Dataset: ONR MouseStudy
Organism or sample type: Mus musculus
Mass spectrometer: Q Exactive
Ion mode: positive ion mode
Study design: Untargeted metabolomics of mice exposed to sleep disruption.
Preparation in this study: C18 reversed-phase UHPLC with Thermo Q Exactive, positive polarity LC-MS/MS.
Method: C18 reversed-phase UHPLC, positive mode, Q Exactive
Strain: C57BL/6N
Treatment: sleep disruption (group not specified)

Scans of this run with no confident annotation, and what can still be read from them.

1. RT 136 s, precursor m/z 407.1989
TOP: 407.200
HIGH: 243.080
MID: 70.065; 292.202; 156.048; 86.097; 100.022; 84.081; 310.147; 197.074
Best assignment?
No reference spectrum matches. Candidate ion formulas, none certain: C21H31N2O4S+ (92% of fragment height). Top candidate: [M+H]+ of C21H30N2O4S. By mass alone: 86.097 C5H12N+, 84.081 C5H10N+, 70.065 C4H8N+. Commonly read as 86.097 (leucine or isoleucine immonium), 84.081 (lysine or pipecolate immonium), 70.065 (proline immonium), though other structures fit.

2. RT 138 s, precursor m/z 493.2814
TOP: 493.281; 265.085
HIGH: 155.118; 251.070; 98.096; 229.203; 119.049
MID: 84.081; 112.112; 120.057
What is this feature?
[M+H]+ of C28H36N4O4; a weak lead is O=C1C2c3cc(ccc3OC2c2ccc(O)cc2)C2CC(O)=NCCCN1CCCCNCCCN2 or something close to it.
Structure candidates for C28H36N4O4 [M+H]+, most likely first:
  O=C1C2c3cc(ccc3OC2c2ccc(O)cc2)C2CC(O)=NCCCN1CCCCNCCCN2: 0.35
  O=C1CC2NCCCNCCCCN(CCCN1)C(=O)C=Cc1ccc(O)c(c1)Oc1ccc2cc1: 0.12
  O=C1CC2NCCCNCCCCN(CCCN1)C(=O)C1c3c(cccc32)OC1c1ccc(O)cc1: 0.11
  O=C1CC2NCCCCNCCCN(CCCN1)C(=O)C1c3cc2ccc3OC1c1ccc(O)cc1: 0.06
  something else: 0.36

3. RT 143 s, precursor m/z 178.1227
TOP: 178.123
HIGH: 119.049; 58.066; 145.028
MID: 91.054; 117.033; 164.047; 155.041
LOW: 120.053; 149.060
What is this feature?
Ion C11H16NO+, likely [M]+ of C11H16NO; structure open. This scan alone may not settle the call.
Structure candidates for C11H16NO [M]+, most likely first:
  (3-formylphenyl)methyl-trimethylazanium, C[N+](C)(C)Cc1cccc(C=O)c1: 0.23
  trimethyl(phenacyl)azanium, C[N+](C)(C)CC(=O)c1ccccc1: 0.13
  (2-formylphenyl)methyl-trimethylazanium, C[N+](C)(C)Cc1ccccc1C=O: 0.08
  (4-formylphenyl)methyl-trimethylazanium, C[N+](C)(C)Cc1ccc(C=O)cc1: 0.03
  something else: 0.53

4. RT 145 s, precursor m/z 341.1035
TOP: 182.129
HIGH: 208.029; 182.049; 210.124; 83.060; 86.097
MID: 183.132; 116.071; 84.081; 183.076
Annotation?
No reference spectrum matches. Formula: undetermined. By mass alone: 116.071 C5H10NO2+, 86.097 C5H12N+, 84.081 C5H10N+, 83.060 C4H7N2+. Commonly read as 86.097 (leucine or isoleucine immonium), though other structures fit.

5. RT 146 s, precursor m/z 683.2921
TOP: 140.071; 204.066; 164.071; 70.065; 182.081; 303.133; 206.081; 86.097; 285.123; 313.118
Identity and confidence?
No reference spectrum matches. Formula: undetermined. By mass alone: 86.097 C5H12N+, 70.065 C4H8N+. Commonly read as 86.097 (leucine or isoleucine immonium), 70.065 (proline immonium), though other structures fit.

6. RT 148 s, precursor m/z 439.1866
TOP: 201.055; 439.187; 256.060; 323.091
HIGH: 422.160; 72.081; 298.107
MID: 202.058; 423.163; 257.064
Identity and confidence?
Ion C24H27N2O6+, likely [M+H]+ of C24H26N2O6; structure open.

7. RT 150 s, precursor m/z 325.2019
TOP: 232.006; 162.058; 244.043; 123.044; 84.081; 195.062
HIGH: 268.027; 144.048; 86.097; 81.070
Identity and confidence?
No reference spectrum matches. Formula: undetermined. By mass alone: 86.097 C5H12N+, 84.081 C5H10N+, 81.070 C6H9+. Commonly read as 86.097 (leucine or isoleucine immonium), 84.081 (lysine or pipecolate immonium), though other structures fit.

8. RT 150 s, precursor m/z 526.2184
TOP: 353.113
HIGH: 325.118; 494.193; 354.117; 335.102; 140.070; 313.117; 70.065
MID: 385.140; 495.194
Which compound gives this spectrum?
Tentative composition C27H32N3O8+.

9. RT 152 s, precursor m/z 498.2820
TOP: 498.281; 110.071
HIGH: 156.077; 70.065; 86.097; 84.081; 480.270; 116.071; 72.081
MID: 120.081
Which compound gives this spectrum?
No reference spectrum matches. Candidate ion formulas, none certain: C24H40N3O8+ (97% of fragment height). Losses from the precursor: H2O to 480.270. By mass alone: 116.071 C5H10NO2+, 86.097 C5H12N+, 84.081 C5H10N+, 72.081 C4H10N+, 70.065 C4H8N+. Commonly read as 86.097 (leucine or isoleucine immonium), 84.081 (lysine or pipecolate immonium), 70.065 (proline immonium), though other structures fit.

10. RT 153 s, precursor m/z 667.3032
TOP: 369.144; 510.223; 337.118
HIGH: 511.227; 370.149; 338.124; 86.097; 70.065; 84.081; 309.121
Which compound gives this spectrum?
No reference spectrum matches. Formula: undetermined. By mass alone: 86.097 C5H12N+, 84.081 C5H10N+, 70.065 C4H8N+. Commonly read as 86.097 (leucine or isoleucine immonium), 84.081 (lysine or pipecolate immonium), 70.065 (proline immonium), though other structures fit.

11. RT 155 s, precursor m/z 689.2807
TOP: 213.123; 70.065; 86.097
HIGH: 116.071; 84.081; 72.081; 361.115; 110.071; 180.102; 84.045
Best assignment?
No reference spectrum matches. Formula: undetermined. By mass alone: 116.071 C5H10NO2+, 86.097 C5H12N+, 84.081 C5H10N+, 72.081 C4H10N+, 70.065 C4H8N+. Commonly read as 86.097 (leucine or isoleucine immonium), 84.081 (lysine or pipecolate immonium), 70.065 (proline immonium), though other structures fit.

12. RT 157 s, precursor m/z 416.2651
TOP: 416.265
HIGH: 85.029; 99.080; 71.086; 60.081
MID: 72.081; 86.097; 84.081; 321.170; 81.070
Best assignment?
A weak lead: CAR 14:2;O3, C21H37NO7, [M+H]+.

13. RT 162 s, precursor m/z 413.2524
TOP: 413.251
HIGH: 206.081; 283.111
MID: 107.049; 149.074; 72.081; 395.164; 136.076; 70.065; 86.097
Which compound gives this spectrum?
Tentative composition C23H33N4O3+. This scan alone may not settle the call.

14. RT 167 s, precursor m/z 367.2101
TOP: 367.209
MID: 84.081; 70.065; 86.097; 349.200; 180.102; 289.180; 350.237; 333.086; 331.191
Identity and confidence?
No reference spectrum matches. Formula: undetermined. Losses from the precursor: H2O to 349.200, 2 H2O to 331.191. By mass alone: 86.097 C5H12N+, 84.081 C5H10N+, 70.065 C4H8N+. Commonly read as 86.097 (leucine or isoleucine immonium), 84.081 (lysine or pipecolate immonium), 70.065 (proline immonium), though other structures fit.

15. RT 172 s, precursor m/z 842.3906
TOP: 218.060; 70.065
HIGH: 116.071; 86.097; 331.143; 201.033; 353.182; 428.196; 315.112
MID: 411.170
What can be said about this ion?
Ion C36H60N9O10S2+, likely [M+H]+ of C36H59N9O10S2; structure open.

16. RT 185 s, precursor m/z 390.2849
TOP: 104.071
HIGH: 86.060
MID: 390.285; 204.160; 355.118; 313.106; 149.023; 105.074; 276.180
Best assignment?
Tentative composition C20H40NO6+. This scan alone may not settle the call.

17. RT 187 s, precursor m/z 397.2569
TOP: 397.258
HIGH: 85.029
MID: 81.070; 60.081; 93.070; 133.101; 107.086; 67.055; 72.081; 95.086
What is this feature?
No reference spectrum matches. Formula: undetermined. By mass alone: 107.086 C8H11+, 93.070 C7H9+, 85.029 C4H5O2+, 81.070 C6H9+, 60.081 C3H10N+. Commonly read as 85.029 (the acylcarnitine marker), though other structures fit.

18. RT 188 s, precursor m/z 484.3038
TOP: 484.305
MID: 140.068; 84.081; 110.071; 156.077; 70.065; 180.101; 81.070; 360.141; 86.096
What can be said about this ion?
Ion C24H42N3O7+, likely [M+H]+ of C24H41N3O7; structure open. This scan alone may not settle the call.

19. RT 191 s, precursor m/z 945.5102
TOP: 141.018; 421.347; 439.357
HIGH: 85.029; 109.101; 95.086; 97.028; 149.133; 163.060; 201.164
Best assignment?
Ion C47H77O19+, likely [M+H]+ of C47H76O19; structure open.
Structure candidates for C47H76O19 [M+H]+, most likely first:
  Kudzusaponin SA2, CC1(C)CC2C3=CCC4C5(C)CCC(OC6OC(C(=O)O)C(O)C(O)C6OC6OC(CO)C(O)C(O)C6O)C(C)(CO)C5CCC4(C)C3(C)CCC2(C)C(OC2OCC(O)C(O)C2O)C1O: 0.15
  something else: 0.85

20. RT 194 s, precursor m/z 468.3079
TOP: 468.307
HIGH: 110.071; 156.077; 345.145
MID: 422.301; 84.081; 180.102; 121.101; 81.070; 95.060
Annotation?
Ion C24H42N3O6+, likely [M+H]+ of C24H41N3O6; structure open.
Structure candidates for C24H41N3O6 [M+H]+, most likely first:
  CCCCCCCCC1OOC(CCCCCCCC(=O)NC(Cc2cnc[nH]2)C(=O)O)O1 (in silico): 0.11
  something else: 0.89

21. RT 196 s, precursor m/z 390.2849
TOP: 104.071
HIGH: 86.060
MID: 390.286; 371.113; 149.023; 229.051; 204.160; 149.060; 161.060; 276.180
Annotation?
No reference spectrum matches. Candidate ion formulas, none certain: C20H40NO6+ (71% of fragment height). By mass alone: 104.071 C4H10NO2+, 86.060 C4H8NO+.

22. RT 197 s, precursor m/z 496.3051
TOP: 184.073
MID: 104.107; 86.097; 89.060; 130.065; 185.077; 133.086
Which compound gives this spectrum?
Probably PC 15:0, C23H46NO8P, as [M+H]+.

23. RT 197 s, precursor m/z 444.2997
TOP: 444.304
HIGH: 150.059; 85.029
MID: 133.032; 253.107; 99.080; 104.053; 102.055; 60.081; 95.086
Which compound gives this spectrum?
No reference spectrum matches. Formula: undetermined. By mass alone: 102.055 C4H8NO2+, 95.086 C7H11+, 85.029 C4H5O2+, 60.081 C3H10N+. Commonly read as 85.029 (the acylcarnitine marker), though other structures fit.

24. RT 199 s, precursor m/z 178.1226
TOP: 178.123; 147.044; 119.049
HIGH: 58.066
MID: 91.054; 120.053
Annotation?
Ion C11H16NO+, likely [M]+ of C11H16NO; structure open.
Structure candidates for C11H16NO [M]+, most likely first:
  (2-formylphenyl)methyl-trimethylazanium, C[N+](C)(C)Cc1ccccc1C=O: 0.31
  trimethyl(phenacyl)azanium, C[N+](C)(C)CC(=O)c1ccccc1: 0.18
  (3-formylphenyl)methyl-trimethylazanium, C[N+](C)(C)Cc1cccc(C=O)c1: 0.11
  something else: 0.40

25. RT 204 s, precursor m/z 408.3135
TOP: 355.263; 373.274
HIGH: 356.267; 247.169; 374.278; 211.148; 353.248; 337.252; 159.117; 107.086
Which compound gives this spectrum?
[M+NH4]+ of C24H38O4; a weak lead is 7alpha-hydroxy-3-oxo-5beta-cholan-24-oate, CC(CCC(=O)O)C1CCC2C3C(O)CC4CC(=O)CCC4(C)C3CCC12C or something close to it. This scan alone may not settle the call.
Structure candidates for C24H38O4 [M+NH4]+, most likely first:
  Apocholic acid, CC(CCC(=O)O)C1CCC2=C3CCC4CC(O)CCC4(C)C3CC(O)C21C: 0.28
  7alpha-hydroxy-3-oxo-5beta-cholan-24-oate, CC(CCC(=O)O)C1CCC2C3C(O)CC4CC(=O)CCC4(C)C3CCC12C: 0.09
  something else: 0.63

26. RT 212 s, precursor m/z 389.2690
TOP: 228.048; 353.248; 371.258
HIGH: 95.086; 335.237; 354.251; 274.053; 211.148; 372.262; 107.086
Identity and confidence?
Composition C24H37O4+; not identified further. Likely class: Steroids and steroid derivatives. May be an in-source fragment.

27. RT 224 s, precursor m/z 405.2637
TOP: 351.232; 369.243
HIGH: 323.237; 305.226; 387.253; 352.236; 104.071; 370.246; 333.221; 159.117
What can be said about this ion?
Likely 3a-7,12-diketo-cholanic-acid, CC(CCC(=O)O)C1CCC2C3C(=O)CC4CC(O)CCC4(C)C3CC(=O)C12C or a close isomer (C24H36O5, [M+H]+).
Structure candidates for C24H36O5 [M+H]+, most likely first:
  3a-7,12-diketo-cholanic-acid, CC(CCC(=O)O)C1CCC2C3C(=O)CC4CC(O)CCC4(C)C3CC(=O)C12C: 0.46
  CC(CCC(=O)O)C1CC(=O)C2=C3CCC4CC(O)CCC4(C)C3CC(O)C21C: 0.05
  CC12CCC(O)CC1CC(=O)C1(C)C2CC(=O)C2(C)C(CCCC(=O)O)CCC21: 0.05
  3alpha-Hydroxy-11,12-dioxo-5beta-cholan-24-oic Acid, CC(CCC(=O)O)C1CCC2C3CCC4CC(O)CCC4(C)C3C(=O)C(=O)C12C: 0.04
  2beta,3beta-Dihydroxy-6-oxo-5alpha-chol-7-en-24-oic acid, CC(CCC(=O)O)C1CCC2C3=CC(=O)C4CC(O)C(O)CC4(C)C3CCC21C: 0.03
  something else: 0.37

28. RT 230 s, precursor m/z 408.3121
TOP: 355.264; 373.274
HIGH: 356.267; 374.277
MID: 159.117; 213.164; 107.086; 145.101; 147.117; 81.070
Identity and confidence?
[M+NH4]+ of C24H38O4; a weak lead is 7alpha-hydroxy-3-oxo-5beta-cholan-24-oate, CC(CCC(=O)O)C1CCC2C3C(O)CC4CC(=O)CCC4(C)C3CCC12C or something close to it. Likely class: Steroids and steroid derivatives.
Structure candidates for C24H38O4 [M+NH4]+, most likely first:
  Apocholic acid, CC(CCC(=O)O)C1CCC2=C3CCC4CC(O)CCC4(C)C3CC(O)C21C: 0.30
  7alpha-hydroxy-3-oxo-5beta-cholan-24-oate, CC(CCC(=O)O)C1CCC2C3C(O)CC4CC(=O)CCC4(C)C3CCC12C: 0.12
  something else: 0.58

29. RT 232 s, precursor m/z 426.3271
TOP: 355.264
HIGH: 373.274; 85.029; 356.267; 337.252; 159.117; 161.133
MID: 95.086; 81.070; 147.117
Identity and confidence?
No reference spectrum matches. Formula: undetermined. By mass alone: 161.133 C12H17+, 159.117 C12H15+, 95.086 C7H11+, 85.029 C4H5O2+, 81.070 C6H9+.

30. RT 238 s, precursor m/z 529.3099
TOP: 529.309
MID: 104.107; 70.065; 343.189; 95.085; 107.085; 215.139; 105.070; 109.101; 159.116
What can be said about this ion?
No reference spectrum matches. Candidate ion formulas, none certain: C30H45N2O4S+ (96% of fragment height). By mass alone: 107.085 C8H11+, 105.070 C8H9+, 104.107 C5H14NO+, 95.085 C7H11+, 70.065 C4H8N+. Commonly read as 104.107 (choline), 70.065 (proline immonium), though other structures fit.

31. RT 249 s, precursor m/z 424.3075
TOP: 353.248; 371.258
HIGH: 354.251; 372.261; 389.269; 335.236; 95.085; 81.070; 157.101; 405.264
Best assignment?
Ion C24H42NO5+, likely [M+NH4]+ of C24H38O5; structure open. This scan alone may not settle the call.
Structure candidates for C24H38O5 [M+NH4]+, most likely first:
  3-Dehydrocholic acid, CC(CCC(=O)O)C1CCC2C3C(O)CC4CC(=O)CCC4(C)C3CC(O)C12C: 0.30
  CC(CCC(=O)O)C1CCC2C3CCC4CC(O)CC(=O)C4(C)C3CC(O)C12C: 0.04
  CC(CCC(=O)O)C1CCC2C3CCC4CC(O)CCC4(C)C3CC(=O)OC12C: 0.03
  something else: 0.63

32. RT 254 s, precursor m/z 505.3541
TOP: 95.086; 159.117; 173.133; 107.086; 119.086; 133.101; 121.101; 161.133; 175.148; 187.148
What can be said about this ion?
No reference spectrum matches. Formula: undetermined. By mass alone: 173.133 C13H17+, 159.117 C12H15+, 119.086 C9H11+, 107.086 C8H11+, 95.086 C7H11+.

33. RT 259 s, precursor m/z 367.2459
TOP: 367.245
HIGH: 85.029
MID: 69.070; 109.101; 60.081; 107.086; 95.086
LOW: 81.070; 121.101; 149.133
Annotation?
Ion C19H36NaO5+, likely [M+Na]+ of C19H36O5; structure open.
Structure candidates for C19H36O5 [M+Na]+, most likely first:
  bempedoic acid, CC(C)(CCCCCC(O)CCCCCC(C)(C)C(=O)O)C(=O)O: 0.27
  something else: 0.73

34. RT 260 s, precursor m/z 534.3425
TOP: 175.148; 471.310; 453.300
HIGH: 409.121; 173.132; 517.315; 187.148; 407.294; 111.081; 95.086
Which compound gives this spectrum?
Ion C30H48NO7+, likely [M+NH4]+ of C30H44O7; structure open.
